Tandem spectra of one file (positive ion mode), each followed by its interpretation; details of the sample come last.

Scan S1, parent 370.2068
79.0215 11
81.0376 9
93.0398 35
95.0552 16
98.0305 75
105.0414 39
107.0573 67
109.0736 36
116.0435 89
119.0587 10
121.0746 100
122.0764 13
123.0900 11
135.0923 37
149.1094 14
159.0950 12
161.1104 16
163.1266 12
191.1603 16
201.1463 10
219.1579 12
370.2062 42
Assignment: Fragments with one fitting formula: 135.0923 C8H11N2+. tR 3.1 min.

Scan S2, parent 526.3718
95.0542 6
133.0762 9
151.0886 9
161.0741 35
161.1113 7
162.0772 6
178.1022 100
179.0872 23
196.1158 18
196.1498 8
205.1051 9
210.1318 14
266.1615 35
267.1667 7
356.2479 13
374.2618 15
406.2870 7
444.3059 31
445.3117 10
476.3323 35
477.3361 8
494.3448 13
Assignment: Neutral losses: CH4O to 494.3448. Fragments with one fitting formula: 133.0762 C8H9N2+. tR 2.8 min.

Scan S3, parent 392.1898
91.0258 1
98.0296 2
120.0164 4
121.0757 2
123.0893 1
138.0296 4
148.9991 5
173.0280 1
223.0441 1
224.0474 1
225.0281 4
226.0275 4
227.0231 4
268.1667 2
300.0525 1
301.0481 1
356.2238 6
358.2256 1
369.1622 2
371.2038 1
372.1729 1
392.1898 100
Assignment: Fragments with one fitting formula: 138.0296 C5H4N3O2+, 121.0757 C7H9N2+. tR 3.0 min.

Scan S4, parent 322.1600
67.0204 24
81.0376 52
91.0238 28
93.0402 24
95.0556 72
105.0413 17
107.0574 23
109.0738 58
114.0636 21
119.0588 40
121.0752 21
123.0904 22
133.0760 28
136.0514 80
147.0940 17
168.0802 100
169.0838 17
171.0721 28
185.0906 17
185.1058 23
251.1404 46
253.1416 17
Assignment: Fragments with one fitting formula: 133.0760 C8H9N2+. tR 2.8 min.

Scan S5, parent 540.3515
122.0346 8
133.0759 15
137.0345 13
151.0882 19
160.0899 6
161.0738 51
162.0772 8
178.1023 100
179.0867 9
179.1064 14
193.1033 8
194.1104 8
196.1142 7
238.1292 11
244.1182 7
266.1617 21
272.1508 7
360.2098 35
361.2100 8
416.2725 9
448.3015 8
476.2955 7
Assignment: Fragments with one fitting formula: 133.0759 C8H9N2+, 122.0346 C5H4N3O+. tR 2.3 min.

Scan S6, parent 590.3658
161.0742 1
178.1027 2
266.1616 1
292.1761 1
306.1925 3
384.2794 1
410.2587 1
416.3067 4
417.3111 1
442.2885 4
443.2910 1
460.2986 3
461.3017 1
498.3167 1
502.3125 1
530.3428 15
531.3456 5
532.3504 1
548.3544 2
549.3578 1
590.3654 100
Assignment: Neutral losses: C2H2O to 548.3544, C2H4O2 to 530.3428. tR 3.2 min.

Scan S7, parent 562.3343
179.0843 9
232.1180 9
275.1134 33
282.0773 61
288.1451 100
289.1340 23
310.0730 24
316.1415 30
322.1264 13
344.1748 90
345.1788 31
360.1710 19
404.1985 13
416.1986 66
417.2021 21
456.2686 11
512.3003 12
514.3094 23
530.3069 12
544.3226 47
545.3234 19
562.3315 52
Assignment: Neutral losses: H2O to 544.3226, CH4O to 530.3069. tR 2.4 min.

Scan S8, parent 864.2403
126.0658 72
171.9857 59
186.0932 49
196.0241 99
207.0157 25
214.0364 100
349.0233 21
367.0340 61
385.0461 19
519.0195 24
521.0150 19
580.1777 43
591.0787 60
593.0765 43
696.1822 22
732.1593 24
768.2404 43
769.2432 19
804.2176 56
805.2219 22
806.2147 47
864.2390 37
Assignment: Neutral losses: C2H4O2 to 804.2176. Fragments with one fitting formula: 126.0658 C5H8N3O+. tR 2.3 min.

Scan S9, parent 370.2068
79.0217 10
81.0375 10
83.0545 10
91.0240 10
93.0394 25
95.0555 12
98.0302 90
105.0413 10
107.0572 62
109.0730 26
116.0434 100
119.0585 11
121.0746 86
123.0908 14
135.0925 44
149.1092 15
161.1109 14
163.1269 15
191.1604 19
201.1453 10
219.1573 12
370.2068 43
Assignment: No annotation. tR 3.0 min.

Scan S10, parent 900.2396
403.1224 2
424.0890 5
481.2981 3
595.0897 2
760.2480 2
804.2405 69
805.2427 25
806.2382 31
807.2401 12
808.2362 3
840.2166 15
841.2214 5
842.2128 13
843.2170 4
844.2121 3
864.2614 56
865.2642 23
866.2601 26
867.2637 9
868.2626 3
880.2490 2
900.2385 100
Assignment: Neutral losses: HCl to 864.2614, C2H4O2 to 840.2166. tR 2.7 min.

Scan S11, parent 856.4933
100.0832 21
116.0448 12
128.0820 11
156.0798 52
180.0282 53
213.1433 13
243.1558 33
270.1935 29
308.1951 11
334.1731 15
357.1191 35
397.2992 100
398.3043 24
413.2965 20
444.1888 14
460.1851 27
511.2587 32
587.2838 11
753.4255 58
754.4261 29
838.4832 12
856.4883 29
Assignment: Neutral losses: H2O to 838.4832. Fragments with one fitting formula: 128.0820 C5H10N3O+. tR 2.2 min.

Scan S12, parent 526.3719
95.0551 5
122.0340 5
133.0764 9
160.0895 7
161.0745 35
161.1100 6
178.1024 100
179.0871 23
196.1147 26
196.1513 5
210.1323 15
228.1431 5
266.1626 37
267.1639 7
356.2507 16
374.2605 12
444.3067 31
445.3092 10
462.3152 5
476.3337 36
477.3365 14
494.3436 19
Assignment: Neutral losses: CH4O to 494.3436. Fragments with one fitting formula: 133.0764 C8H9N2+. tR 2.7 min.

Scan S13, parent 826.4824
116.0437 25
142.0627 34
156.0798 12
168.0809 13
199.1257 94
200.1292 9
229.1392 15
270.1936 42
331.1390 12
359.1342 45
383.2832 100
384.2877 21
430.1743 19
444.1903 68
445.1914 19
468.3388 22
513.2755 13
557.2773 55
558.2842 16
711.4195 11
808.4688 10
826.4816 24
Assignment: Neutral losses: H2O to 808.4688. tR 2.9 min.

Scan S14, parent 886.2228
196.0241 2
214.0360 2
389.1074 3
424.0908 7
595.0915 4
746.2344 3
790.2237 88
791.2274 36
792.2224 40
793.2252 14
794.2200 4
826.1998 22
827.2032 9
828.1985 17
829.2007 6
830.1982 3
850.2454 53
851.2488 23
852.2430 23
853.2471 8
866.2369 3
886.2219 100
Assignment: Neutral losses: HCl to 850.2454, C2H4O2 to 826.1998. tR 2.3 min.

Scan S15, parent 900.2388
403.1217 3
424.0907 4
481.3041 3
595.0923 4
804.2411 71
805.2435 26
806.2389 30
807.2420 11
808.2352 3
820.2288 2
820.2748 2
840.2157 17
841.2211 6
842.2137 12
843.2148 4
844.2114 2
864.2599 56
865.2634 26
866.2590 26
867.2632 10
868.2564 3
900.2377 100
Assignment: Neutral losses: HCl to 864.2599, C2H4O2 to 840.2157. tR 2.8 min.

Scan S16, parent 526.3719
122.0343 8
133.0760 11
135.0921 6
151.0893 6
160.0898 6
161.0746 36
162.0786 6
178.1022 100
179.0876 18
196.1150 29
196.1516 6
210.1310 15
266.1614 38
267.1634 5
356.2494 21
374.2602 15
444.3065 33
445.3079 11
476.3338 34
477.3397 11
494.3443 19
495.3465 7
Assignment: Neutral losses: CH4O to 494.3443. Fragments with one fitting formula: 135.0921 C8H11N2+, 133.0760 C8H9N2+, 122.0343 C5H4N3O+. tR 2.7 min.

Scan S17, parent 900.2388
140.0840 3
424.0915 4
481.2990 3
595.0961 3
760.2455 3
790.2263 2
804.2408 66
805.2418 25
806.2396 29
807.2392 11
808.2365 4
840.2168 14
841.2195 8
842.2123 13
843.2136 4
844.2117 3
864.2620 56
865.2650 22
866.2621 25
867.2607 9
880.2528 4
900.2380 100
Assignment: Neutral losses: HCl to 864.2620, C2H4O2 to 840.2168. tR 2.8 min.

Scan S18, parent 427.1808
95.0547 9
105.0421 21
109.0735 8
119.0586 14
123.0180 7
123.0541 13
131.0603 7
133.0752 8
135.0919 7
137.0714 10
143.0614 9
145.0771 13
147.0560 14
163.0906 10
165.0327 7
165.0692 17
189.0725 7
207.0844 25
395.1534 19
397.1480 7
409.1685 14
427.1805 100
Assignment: Neutral losses: H2O to 409.1685, CH4O to 395.1534. Fragments with one fitting formula: 137.0714 C7H9N2O+, 135.0919 C8H11N2+, 131.0603 C8H7N2+. tR 3.0 min.

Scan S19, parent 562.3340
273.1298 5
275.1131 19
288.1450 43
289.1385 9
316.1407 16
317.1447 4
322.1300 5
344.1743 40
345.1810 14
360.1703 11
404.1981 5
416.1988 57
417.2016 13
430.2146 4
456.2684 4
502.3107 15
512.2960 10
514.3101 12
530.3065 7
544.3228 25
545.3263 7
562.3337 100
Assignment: Neutral losses: H2O to 544.3228, CH4O to 530.3065, C2H4O2 to 502.3107. tR 2.3 min.

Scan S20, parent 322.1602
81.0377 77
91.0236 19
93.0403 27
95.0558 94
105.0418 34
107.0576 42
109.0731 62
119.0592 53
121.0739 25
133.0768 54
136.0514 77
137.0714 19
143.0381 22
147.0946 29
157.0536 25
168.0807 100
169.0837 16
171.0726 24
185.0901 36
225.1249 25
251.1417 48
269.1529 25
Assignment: Fragments with one fitting formula: 137.0714 C7H9N2O+. tR 2.8 min.

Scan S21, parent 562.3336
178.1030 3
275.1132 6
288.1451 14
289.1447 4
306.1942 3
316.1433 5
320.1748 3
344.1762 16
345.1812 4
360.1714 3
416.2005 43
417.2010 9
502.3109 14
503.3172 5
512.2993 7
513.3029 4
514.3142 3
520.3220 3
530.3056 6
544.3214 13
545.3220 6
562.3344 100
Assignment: Neutral losses: H2O to 544.3214, CH4O to 530.3056, C2H4O2 to 502.3109. tR 2.3 min.

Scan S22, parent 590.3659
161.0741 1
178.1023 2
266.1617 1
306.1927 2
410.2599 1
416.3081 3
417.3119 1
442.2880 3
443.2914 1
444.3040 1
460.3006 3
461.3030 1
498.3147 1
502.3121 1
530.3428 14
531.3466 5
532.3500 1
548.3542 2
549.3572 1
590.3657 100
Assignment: Neutral losses: C2H2O to 548.3542, C2H4O2 to 530.3428. tR 3.2 min.

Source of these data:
Organism or sample type: Moorena bouillonii
Instrument: impact HD
Shrimp association: shrimp
Material: cyanobacterial biomass
Setting: Guam
Extract: dichloromethane-methanol (2:1)
Latitude and longitude as deposited: 13.44 N, 144.64 E
Study: Moorena bouillonii extracts
Accession: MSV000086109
